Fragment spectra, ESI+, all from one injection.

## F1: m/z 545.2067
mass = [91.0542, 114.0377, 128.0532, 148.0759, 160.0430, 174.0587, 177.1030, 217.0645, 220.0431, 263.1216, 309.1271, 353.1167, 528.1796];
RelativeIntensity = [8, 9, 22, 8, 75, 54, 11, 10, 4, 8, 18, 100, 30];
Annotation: Tentative composition C26H33N4O7S+. Another ion of the same compound would help confirm this. Observed at 452 s.
Peaks: 528.1796 C26H30N3O7S+ loss of NH3 | 263.1216 C14H19N2OS+ | 177.1030 C10H13N2O+ | 174.0587 C7H12NO2S+ | 160.0430 C6H10NO2S+ | 148.0759 C9H10NO+ | 128.0532 C6H10NS+ | 114.0377 C5H8NS+ | 91.0542 C7H7+

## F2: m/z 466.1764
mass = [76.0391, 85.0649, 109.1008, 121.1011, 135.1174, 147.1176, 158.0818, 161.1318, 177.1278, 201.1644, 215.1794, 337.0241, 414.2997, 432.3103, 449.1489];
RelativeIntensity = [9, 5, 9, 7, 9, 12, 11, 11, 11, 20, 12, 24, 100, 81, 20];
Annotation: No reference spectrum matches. No formula scored well. Mass differences fit NH3 to 449.1489. Fragments with one fitting formula: 158.0818 C7H12NO3+, 147.1176 C11H15+, 135.1174 C10H15+, 121.1011 C9H13+, 109.1008 C8H13+, 85.0649 C5H9O+, 76.0391 C2H6NO2+. Observed at 554 s.

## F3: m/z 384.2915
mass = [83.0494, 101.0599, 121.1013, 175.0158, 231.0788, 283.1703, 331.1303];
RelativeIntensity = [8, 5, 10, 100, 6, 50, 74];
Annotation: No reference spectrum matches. No formula scored well. Fragments with one fitting formula: 121.1013 C9H13+, 83.0494 C5H7O+. Observed at 597 s.

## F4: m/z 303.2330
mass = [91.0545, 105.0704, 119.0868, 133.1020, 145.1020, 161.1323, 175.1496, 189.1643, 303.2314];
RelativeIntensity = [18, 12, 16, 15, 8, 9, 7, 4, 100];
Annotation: Likely the lipid FA 20:4;O (C20H32O3, [M+H-H2O]+). Observed at 844 s.
Peaks: 303.2314 C20H31O2+ (precursor) | 189.1643 C14H21+ loss of C6H10O2 | 161.1323 C12H17+ loss of C8H14O2 | 145.1020 C11H13+ loss of C9H18O2 | 133.1020 C10H13+ loss of C10H18O2 | 105.0704 C8H9+ loss of C12H22O2 | 91.0545 C7H7+

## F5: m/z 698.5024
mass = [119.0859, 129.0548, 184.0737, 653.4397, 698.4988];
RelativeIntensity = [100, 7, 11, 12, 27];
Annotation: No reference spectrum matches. Formula candidates: C42H68NO7+, score 0.23. Fragments with one fitting formula: 129.0548 C6H9O3+, 119.0859 C9H11+. Observed at 1157 s.

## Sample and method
Sample origin: Mus musculus
Mass spectrometer: impact II
Preparation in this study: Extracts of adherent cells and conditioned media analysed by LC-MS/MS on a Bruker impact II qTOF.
Dose: MOI 200
Treatment: exposed to B. thailandensis
Material: conditioned medium
Strain: RAW264.7
Time: 3 h post exposure
Dataset: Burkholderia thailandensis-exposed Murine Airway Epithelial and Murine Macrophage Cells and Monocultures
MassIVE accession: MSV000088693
